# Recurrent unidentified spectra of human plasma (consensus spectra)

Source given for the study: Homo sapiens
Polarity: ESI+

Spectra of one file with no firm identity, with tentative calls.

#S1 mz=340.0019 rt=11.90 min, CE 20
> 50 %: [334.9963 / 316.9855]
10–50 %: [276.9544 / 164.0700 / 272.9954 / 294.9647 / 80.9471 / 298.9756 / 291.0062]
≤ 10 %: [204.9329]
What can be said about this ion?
Reads as inorganic or metal-containing ion. (p = 0.80)

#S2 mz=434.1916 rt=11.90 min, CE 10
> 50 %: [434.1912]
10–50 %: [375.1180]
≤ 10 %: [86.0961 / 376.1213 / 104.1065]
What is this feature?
C17H34NNaO8P+; most likely C17H34NO8P as [M+Na]+. No structure assigned. (p = 0.72).
Chance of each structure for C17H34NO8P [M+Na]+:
  CCCCCC(=O)OCC(COP(=O)([O-])OCC[N+](C)(C)C)OC(=O)CC, p=0.26
  CCCCCC(=O)OC(COC(=O)CC)COP(=O)([O-])OCC[N+](C)(C)C, p=0.10
  CC(COP(=O)([O-])OCC[N+](C)(C)C)OC(=O)CCCCCCCC(=O)O (in silico), p=0.03
  something else, p=0.61

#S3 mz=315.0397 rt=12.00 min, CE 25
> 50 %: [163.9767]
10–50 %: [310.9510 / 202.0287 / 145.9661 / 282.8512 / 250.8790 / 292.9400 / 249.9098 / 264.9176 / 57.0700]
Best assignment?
Reads as inorganic or metal-containing ion. (p = 0.65)

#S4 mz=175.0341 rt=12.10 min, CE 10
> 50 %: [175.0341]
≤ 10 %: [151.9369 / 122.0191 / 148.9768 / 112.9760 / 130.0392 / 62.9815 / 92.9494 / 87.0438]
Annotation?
Reads as inorganic or metal-containing ion. (p = 0.65)

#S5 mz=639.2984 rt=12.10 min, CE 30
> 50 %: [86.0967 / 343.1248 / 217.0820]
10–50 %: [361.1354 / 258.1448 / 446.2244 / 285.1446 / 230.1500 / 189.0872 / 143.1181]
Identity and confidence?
Tentative composition C28H43N6O11+. (p = 0.54).
Chance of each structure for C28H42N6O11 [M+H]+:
  CC(C)CC(NC(=O)C(CO)NC(=O)CNC(=O)C(CCC(=O)O)NC(=O)C(N)CO)C(=O)NC(Cc1ccccc1)C(=O)O (in silico), p=0.10
  CCC(C)C(N)C(=O)NC(CO)C(=O)NC(CCC(=O)O)C(=O)NC(Cc1ccccc1)C(=O)NCC(=O)NC(CO)C(=O)O, p=0.08
  something else, p=0.82

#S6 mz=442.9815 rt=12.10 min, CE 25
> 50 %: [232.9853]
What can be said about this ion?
Reads as inorganic or metal-containing ion. (p = 0.80)

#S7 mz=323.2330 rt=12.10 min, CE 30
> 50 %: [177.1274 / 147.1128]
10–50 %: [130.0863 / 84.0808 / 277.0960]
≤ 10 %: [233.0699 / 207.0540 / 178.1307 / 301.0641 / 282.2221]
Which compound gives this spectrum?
Tentative composition C18H31N2O3+. (p = 0.57)

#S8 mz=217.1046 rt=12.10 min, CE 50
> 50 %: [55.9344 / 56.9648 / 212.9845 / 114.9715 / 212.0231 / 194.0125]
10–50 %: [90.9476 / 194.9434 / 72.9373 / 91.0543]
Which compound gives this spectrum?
Tentative composition C9H14N4NaO+. This scan alone may not settle the call. Some main peaks are unassigned, so the spectrum may be mixed.

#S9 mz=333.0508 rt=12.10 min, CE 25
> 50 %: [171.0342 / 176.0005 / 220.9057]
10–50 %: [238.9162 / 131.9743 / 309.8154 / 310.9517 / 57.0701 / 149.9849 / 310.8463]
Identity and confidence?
Reads as inorganic or metal-containing ion. (p = 0.65)

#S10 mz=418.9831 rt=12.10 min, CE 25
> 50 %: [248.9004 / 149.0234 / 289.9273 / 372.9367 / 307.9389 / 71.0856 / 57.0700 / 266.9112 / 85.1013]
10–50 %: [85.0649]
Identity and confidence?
Reads as inorganic or metal-containing ion. (p = 0.65)

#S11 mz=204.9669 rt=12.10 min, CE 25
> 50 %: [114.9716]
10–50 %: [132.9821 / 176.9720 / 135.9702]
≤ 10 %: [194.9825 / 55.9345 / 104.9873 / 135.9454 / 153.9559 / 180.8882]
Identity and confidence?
Reads as inorganic or metal-containing ion. (p = 0.80)

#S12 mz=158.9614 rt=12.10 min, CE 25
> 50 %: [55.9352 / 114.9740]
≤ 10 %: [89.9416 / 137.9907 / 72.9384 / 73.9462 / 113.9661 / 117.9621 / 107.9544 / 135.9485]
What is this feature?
Reads as inorganic or metal-containing ion. (p = 0.80)

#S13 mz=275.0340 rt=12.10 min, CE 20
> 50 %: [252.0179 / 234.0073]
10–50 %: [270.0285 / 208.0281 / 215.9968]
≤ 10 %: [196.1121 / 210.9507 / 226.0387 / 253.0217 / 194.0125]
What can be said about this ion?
Reads as metal adduct ion. (p = 0.74)

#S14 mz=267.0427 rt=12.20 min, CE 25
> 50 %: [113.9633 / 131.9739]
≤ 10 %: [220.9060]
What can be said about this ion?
Likely iron adduct ion: FeC10H15N2O3+. (p = 0.51)

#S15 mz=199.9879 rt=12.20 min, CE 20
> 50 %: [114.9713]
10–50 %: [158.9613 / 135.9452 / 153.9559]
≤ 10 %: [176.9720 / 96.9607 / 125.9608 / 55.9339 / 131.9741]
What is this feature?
Reads as inorganic or metal-containing ion. (p = 0.80)
